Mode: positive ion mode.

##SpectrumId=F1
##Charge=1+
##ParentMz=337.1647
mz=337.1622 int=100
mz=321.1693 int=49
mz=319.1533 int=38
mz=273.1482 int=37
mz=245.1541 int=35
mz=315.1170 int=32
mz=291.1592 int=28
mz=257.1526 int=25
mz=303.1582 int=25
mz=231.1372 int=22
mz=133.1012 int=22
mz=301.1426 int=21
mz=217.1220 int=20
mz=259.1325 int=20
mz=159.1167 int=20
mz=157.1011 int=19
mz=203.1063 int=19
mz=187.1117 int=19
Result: Ion C18H25O6+, likely [M+H]+ of C18H24O6; structure open. It comes off at 6.6 min.
Assigned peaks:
- 133.1012 C10H13+
- 157.1011 C12H13+
- 159.1167 C12H15+
- 187.1117 C13H15O+
- 203.1063 C13H15O2+
- 217.1220 C14H17O2+
- 231.1372 C15H19O2+
- 245.1541 C16H21O2+ (loss of C2H4O4)
- 257.1526 C17H21O2+ (loss of CH4O4)
- 259.1325 C16H19O3+ (loss of C2H6O3)
- 273.1482 C17H21O3+ (loss of CH2O2 + H2O)
- 291.1592 C17H23O4+ (loss of CH2O2)
- 301.1426 C18H21O4+ (loss of 2 H2O)
- 319.1533 C18H23O5+ (loss of H2O)
- 337.1622 C18H25O6+ precursor

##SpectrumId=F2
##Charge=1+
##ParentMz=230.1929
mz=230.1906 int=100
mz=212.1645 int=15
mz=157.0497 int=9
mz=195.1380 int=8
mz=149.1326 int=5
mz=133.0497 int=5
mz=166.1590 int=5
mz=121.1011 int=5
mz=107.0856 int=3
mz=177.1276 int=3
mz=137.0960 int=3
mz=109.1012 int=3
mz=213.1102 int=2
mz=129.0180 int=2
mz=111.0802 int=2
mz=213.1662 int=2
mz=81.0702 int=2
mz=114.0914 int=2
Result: Best ion formula, uncertain: C16H24N+. It comes off at 6.6 min.

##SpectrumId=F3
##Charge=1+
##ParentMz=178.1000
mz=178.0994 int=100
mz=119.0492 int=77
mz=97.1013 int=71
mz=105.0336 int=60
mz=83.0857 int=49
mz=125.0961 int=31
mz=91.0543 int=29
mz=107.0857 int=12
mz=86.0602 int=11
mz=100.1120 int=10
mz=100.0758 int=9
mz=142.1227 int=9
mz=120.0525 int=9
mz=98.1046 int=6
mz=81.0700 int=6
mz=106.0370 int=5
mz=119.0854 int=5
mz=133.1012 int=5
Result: Tentatively 8-chlorooctanamide, NC(=O)CCCCCCCCl (C8H16ClNO, [M+H]+). It comes off at 6.6 min.
Ranked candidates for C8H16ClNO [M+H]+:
- 8-chlorooctanamide, NC(=O)CCCCCCCCl: 51%
- other: 49%
Assigned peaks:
- 81.0700 C6H9+ (loss of C2H8ClNO)
- 83.0857 C6H11+ (loss of C2H6ClNO)
- 86.0602 C4H8NO+ (loss of C4H9Cl)
- 97.1013 C7H13+ (loss of CH4ClNO)
- 100.0758 C5H10NO+ (loss of C3H7Cl)
- 100.1120 C6H14N+ (loss of C2H3ClO)
- 142.1227 C8H16NO+ (loss of HCl)
- 178.0994 C8H17ClNO+ precursor

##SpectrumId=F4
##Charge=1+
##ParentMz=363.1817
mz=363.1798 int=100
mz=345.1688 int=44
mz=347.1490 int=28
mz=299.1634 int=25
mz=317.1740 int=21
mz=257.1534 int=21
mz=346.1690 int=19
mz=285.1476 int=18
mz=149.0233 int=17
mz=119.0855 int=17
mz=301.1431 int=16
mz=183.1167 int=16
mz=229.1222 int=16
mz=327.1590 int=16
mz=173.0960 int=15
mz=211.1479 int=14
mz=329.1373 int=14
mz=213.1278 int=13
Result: Ion C20H27O6+, likely [M+H]+ of C20H26O6; structure open. It comes off at 6.6 min.
Assigned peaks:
- 119.0855 C9H11+
- 149.0233 C8H5O3+
- 173.0960 C12H13O+
- 183.1167 C14H15+
- 211.1479 C16H19+
- 213.1278 C15H17O+
- 229.1222 C15H17O2+
- 257.1534 C17H21O2+
- 285.1476 C18H21O3+ (loss of C2H6O3)
- 299.1634 C19H23O3+ (loss of CH2O2 + H2O)
- 301.1431 C18H21O4+ (loss of C2H6O2)
- 317.1740 C19H25O4+ (loss of CH2O2)
- 327.1590 C20H23O4+ (loss of 2 H2O)
- 329.1373 C19H21O5+ (loss of CH6O)
- 345.1688 C20H25O5+ (loss of H2O)
- 347.1490 C19H23O6+ (loss of CH4)
- 363.1798 C20H27O6+ precursor

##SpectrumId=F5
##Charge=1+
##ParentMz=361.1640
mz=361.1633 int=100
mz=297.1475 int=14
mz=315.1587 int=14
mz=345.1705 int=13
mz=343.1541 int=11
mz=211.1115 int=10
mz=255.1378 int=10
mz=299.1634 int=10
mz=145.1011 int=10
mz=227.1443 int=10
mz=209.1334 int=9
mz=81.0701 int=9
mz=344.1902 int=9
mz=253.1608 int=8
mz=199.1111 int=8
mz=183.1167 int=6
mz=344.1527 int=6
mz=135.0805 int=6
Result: Ion C20H25O6+, likely [M+H]+ of C20H24O6; structure open. It comes off at 6.6 min.
Assigned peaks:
- 81.0701 C6H9+
- 135.0805 C9H11O+
- 145.1011 C11H13+
- 183.1167 C14H15+
- 199.1111 C14H15O+
- 209.1334 C16H17+
- 211.1115 C15H15O+
- 227.1443 C16H19O+
- 255.1378 C17H19O2+
- 297.1475 C19H21O3+ (loss of CH2O2 + H2O)
- 299.1634 C19H23O3+ (loss of CH2O3)
- 315.1587 C19H23O4+ (loss of CH2O2)
- 343.1541 C20H23O5+ (loss of H2O)
- 361.1633 C20H25O6+ precursor

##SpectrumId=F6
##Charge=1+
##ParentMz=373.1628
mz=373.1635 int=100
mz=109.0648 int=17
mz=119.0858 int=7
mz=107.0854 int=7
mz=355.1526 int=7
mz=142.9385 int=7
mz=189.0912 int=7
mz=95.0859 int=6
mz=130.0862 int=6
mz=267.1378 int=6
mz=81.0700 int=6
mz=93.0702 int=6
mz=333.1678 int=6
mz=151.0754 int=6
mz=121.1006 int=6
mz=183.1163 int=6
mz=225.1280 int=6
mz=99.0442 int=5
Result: Mass differences fit H2O to 355.1526. By mass alone: 121.1006 C9H13+, 119.0858 C9H11+, 107.0854 C8H11+, 95.0859 C7H11+, 93.0702 C7H9+, 81.0700 C6H9+. It comes off at 6.6 min.

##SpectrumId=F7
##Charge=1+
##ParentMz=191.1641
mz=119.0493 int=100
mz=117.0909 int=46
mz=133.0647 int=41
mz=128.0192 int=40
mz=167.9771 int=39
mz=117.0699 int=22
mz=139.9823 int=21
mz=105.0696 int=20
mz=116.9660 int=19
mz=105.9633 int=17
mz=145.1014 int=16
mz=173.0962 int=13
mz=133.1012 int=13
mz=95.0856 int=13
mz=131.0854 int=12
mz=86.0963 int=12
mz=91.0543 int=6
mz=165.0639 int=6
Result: No confident match or formula. It comes off at 6.6 min.

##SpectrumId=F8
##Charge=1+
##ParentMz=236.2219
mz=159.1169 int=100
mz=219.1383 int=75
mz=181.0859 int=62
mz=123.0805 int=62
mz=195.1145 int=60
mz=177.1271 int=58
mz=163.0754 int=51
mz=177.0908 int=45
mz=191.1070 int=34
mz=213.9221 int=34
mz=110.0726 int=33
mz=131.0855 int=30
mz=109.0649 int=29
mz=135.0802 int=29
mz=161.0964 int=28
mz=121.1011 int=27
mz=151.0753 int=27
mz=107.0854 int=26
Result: Unassigned. It comes off at 6.6 min.

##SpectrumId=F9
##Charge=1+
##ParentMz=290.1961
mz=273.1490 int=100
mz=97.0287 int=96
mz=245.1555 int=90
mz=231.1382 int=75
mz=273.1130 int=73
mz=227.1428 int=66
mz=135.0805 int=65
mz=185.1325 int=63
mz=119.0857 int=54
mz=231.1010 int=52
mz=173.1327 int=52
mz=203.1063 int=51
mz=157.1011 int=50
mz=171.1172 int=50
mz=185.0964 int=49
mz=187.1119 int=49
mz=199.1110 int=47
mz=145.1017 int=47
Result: Ion C14H28NO5+, likely [M+NH4]+ of C14H24O5; structure open. This scan alone may not settle the call. It comes off at 6.6 min.
Assigned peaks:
- 97.0287 C5H5O2+
- 119.0857 C9H11+
- 135.0805 C9H11O+
- 145.1017 C11H13+
- 157.1011 C12H13+
- 171.1172 C13H15+
- 173.1327 C13H17+
- 187.1119 C13H15O+

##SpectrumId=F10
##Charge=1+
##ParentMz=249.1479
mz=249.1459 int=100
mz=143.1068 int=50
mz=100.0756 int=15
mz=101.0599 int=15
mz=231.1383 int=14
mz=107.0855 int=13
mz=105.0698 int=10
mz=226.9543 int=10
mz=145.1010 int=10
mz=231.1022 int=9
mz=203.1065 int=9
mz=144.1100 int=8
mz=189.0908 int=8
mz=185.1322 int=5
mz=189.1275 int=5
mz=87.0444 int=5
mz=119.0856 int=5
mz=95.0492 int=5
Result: Mass differences fit H2O to 231.1383, C2H6O to 203.1065, C2H4O2 to 189.1275, CH2O2 + H2O to 185.1322. By mass alone: 145.1010 C11H13+, 119.0856 C9H11+, 107.0855 C8H11+, 105.0698 C8H9+, 87.0444 C4H7O2+. It comes off at 6.6 min.

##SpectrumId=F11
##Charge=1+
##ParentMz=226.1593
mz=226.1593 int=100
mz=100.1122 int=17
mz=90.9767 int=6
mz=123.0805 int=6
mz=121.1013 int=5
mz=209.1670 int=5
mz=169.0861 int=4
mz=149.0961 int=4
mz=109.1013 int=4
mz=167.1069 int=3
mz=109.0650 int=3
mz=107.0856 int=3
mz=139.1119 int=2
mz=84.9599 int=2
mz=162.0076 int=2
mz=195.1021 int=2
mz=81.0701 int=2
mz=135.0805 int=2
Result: By mass alone: 121.1013 C9H13+, 107.0856 C8H11+, 81.0701 C6H9+. It comes off at 6.7 min.

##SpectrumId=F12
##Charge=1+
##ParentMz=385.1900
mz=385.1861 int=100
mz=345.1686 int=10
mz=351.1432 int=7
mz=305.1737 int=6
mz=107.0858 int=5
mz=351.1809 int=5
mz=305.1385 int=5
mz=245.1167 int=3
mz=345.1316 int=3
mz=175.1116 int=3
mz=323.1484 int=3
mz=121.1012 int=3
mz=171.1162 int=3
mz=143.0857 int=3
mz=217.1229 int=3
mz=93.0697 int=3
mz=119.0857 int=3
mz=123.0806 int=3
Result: By mass alone: 143.0857 C11H11+, 121.1012 C9H13+, 119.0857 C9H11+, 107.0858 C8H11+, 93.0697 C7H9+. It comes off at 6.7 min.

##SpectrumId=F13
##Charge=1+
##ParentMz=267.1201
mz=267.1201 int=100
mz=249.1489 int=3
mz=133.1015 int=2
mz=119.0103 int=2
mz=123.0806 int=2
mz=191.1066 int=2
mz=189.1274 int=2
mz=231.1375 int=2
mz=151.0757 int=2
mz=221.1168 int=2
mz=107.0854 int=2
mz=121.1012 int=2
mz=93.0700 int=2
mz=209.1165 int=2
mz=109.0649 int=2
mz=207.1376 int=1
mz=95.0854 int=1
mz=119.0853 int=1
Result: Ion C12H20NaO5+, likely [M+Na]+ of C12H20O5; structure open. This scan alone may not settle the call. It comes off at 6.7 min.
Assigned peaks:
- 93.0700 C7H9+
- 95.0854 C7H11+
- 107.0854 C8H11+
- 109.0649 C7H9O+
- 119.0103 C5H4NaO2+
- 119.0853 C9H11+
- 121.1012 C9H13+
- 123.0806 C8H11O+
- 133.1015 C10H13+
- 151.0757 C9H11O2+
- 191.1066 C12H15O2+ (loss of H5NaO3)
- 209.1165 C12H17O3+ (loss of H3NaO2)
- 267.1201 C12H20NaO5+ precursor

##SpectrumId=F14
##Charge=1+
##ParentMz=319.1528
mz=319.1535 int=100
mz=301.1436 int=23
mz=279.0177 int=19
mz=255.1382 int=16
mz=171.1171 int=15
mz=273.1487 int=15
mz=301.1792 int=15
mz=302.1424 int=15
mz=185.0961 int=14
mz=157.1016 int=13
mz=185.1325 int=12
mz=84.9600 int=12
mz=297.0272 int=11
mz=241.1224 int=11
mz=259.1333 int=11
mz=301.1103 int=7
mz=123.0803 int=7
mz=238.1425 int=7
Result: Ion C18H23O5+, likely [M+H]+ of C18H22O5; structure open. It comes off at 6.7 min.
Assigned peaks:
- 123.0803 C8H11O+
- 157.1016 C12H13+
- 171.1171 C13H15+
- 185.0961 C13H13O+
- 185.1325 C14H17+
- 241.1224 C16H17O2+ (loss of C2H6O3)
- 255.1382 C17H19O2+ (loss of CH2O2 + H2O)
- 259.1333 C16H19O3+ (loss of C2H4O2)
- 273.1487 C17H21O3+ (loss of CH2O2)
- 301.1436 C18H21O4+ (loss of H2O)
- 319.1535 C18H23O5+ precursor

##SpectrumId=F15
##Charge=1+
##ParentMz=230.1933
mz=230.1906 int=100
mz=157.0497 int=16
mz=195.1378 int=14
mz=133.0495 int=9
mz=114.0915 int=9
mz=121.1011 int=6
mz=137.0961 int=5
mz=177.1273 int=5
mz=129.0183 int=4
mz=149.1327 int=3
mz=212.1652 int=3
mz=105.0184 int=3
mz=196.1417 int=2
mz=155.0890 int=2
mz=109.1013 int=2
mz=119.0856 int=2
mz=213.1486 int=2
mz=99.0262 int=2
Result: Unassigned. It comes off at 6.7 min.

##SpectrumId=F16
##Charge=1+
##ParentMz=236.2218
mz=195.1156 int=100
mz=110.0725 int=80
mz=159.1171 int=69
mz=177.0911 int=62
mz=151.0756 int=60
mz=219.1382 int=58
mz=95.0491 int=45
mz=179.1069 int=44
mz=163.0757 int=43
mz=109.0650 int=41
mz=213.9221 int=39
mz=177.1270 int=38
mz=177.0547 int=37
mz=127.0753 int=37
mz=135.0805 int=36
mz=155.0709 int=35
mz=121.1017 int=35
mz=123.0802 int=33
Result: Unassigned. It comes off at 6.7 min.

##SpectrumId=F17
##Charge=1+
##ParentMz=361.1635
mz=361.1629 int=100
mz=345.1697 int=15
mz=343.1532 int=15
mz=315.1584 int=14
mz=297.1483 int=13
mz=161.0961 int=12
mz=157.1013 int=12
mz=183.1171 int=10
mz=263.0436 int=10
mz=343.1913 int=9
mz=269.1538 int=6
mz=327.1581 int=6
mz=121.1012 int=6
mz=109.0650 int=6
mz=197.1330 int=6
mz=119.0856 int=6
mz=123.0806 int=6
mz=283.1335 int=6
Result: Ion formula C20H25O6+; adduct and structure open. It comes off at 6.7 min.
Assigned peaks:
- 109.0650 C7H9O+
- 119.0856 C9H11+
- 121.1012 C9H13+
- 123.0806 C8H11O+
- 157.1013 C12H13+
- 161.0961 C11H13O+
- 183.1171 C14H15+
- 197.1330 C15H17+
- 269.1538 C18H21O2+ (loss of C2H4O4)
- 283.1335 C18H19O3+ (loss of C2H6O3)
- 297.1483 C19H21O3+ (loss of CH2O2 + H2O)
- 315.1584 C19H23O4+ (loss of CH2O2)
- 343.1532 C20H23O5+ (loss of H2O)
- 361.1629 C20H25O6+ precursor

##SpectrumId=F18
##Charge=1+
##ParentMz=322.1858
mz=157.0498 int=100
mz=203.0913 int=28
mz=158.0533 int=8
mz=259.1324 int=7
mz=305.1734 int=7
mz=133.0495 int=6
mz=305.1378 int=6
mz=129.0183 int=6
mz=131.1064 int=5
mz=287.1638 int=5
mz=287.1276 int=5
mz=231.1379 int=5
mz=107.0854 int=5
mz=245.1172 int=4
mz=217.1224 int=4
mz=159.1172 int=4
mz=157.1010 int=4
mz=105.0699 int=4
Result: Ion C14H28NO7+, likely [M+NH4]+ of C14H24O7; structure open. It comes off at 6.7 min.
Assigned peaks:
- 107.0854 C8H11+
- 129.0183 C5H5O4+
- 131.1064 C7H15O2+
- 133.0495 C5H9O4+
- 157.0498 C7H9O4+
- 203.0913 C9H15O5+

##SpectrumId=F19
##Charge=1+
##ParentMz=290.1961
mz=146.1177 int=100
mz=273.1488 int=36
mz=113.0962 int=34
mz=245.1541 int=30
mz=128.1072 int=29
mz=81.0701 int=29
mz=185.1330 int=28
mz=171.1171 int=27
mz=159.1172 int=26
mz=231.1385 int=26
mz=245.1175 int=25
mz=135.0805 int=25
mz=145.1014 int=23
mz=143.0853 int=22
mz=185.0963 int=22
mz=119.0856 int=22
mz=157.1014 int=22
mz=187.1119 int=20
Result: Best ion formula, uncertain: C14H28NO5+. It comes off at 6.7 min.
Assigned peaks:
- 81.0701 C6H9+
- 113.0962 C7H13O+
- 119.0856 C9H11+
- 128.1072 C7H14NO+
- 135.0805 C9H11O+
- 143.0853 C11H11+
- 145.1014 C11H13+
- 146.1177 C7H16NO2+
- 157.1014 C12H13+
- 159.1172 C12H15+
- 171.1171 C13H15+
- 187.1119 C13H15O+

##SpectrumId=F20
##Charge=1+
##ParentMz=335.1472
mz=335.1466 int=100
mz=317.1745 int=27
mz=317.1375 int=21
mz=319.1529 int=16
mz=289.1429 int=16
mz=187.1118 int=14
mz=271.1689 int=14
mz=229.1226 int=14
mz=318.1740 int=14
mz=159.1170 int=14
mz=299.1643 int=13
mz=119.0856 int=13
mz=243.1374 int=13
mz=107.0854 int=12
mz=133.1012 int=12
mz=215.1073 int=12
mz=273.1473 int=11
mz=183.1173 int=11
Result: Best ion formula, uncertain: C16H24NaO6+. It comes off at 6.7 min.
Assigned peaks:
- 107.0854 C8H11+
- 119.0856 C9H11+
- 133.1012 C10H13+
- 159.1170 C12H15+
- 183.1173 C14H15+
- 187.1118 C13H15O+
- 215.1073 C14H15O2+
- 229.1226 C15H17O2+
- 243.1374 C16H19O2+ (loss of H5NaO4)
- 273.1473 C15H22NaO3+ (loss of CH2O3)
- 289.1429 C15H22NaO4+ (loss of CH2O2)
- 317.1375 C16H22NaO5+ (loss of H2O)
- 335.1466 C16H24NaO6+ precursor

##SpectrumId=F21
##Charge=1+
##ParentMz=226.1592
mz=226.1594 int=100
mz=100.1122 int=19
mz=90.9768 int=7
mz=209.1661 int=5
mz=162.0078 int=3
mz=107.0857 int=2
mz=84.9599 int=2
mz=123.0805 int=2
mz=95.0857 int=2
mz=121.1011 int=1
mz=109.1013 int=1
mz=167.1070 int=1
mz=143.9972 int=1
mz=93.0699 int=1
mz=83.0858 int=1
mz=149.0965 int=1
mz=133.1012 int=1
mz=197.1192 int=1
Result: By mass alone: 133.1012 C10H13+, 121.1011 C9H13+, 107.0857 C8H11+, 95.0857 C7H11+, 93.0699 C7H9+. It comes off at 6.8 min.

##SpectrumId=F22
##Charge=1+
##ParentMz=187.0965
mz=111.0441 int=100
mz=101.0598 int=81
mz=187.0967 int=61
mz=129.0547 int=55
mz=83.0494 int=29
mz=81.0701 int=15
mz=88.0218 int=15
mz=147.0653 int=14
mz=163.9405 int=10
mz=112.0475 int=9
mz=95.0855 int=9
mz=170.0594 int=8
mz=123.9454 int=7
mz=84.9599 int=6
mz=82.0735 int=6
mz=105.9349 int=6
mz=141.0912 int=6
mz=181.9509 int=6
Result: Ion C9H15O4+, likely [M+H]+ of C9H14O4; structure open. It comes off at 6.8 min.
Ranked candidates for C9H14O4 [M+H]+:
- 2-methyl-1,4-dioxecane-5,10-dione, CC1COC(=O)CCCCC(=O)O1: 32%
- 6-oxo-6-prop-2-enoxyhexanoic acid, C=CCOC(=O)CCCCC(=O)O: 6%
- 2-ethyl-1,3-dioxonane-4,9-dione, CCC1OC(=O)CCCCC(=O)O1: 4%
- 1,5-dioxacycloundecane-6,11-dione, O=C1CCCCC(=O)OCCCO1: 3%
- other: 55%
Assigned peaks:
- 81.0701 C6H9+
- 83.0494 C5H7O+
- 95.0855 C7H11+ (loss of C2H4O4)
- 101.0598 C5H9O2+ (loss of C4H6O2)
- 111.0441 C6H7O2+ (loss of C3H8O2)
- 129.0547 C6H9O3+ (loss of C3H6O)
- 141.0912 C8H13O2+ (loss of CH2O2)
- 147.0653 C6H11O4+ (loss of C3H4)
- 187.0967 C9H15O4+ precursor

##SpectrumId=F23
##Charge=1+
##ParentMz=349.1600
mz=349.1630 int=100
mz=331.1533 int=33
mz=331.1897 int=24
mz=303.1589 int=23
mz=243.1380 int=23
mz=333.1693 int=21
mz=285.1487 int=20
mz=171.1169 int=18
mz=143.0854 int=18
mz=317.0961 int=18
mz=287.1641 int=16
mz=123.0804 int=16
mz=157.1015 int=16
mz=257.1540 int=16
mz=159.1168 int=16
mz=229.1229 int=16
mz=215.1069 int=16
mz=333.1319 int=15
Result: Best ion formula, uncertain: C17H26NaO6+. This scan alone may not settle the call. It comes off at 6.8 min.
Assigned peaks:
- 123.0804 C8H11O+
- 143.0854 C11H11+
- 157.1015 C12H13+
- 159.1168 C12H15+
- 171.1169 C13H15+
- 215.1069 C14H15O2+
- 229.1229 C15H17O2+
- 243.1380 C16H19O2+
- 257.1540 C17H21O2+ (loss of H5NaO4)
- 303.1589 C16H24NaO4+ (loss of CH2O2)
- 331.1533 C17H24NaO5+ (loss of H2O)
- 333.1319 C16H22NaO6+ (loss of CH4)
- 349.1630 C17H26NaO6+ precursor

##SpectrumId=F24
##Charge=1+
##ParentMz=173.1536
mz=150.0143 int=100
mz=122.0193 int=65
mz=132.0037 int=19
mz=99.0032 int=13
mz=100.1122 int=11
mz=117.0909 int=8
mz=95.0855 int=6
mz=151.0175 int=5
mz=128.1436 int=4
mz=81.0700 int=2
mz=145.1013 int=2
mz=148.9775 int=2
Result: Ion C10H21O2+, likely [M+H]+ of C10H20O2; structure open. Much of the strong signal is not assigned to this ion. It comes off at 6.8 min.

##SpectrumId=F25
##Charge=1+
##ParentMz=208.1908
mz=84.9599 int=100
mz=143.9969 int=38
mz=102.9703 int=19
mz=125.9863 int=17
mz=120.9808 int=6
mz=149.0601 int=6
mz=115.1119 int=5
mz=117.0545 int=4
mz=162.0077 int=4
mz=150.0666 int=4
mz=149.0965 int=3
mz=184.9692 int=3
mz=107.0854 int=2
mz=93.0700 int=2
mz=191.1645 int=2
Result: Best ion formula, uncertain: C10H26NO3+. This ion alone may not settle the call. Much of the strong signal is not assigned to this ion. It comes off at 6.8 min.

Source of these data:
Source given for the study: environmental samples
Mass spectrometer: Q Exactive
Preparation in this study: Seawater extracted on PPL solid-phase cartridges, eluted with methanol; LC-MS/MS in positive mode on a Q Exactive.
Run details: method: positive mode; material: seawater dissolved organic matter; extract: PPL solid-phase extraction
Title: Marine DOM Hawaii K-Bay Survey
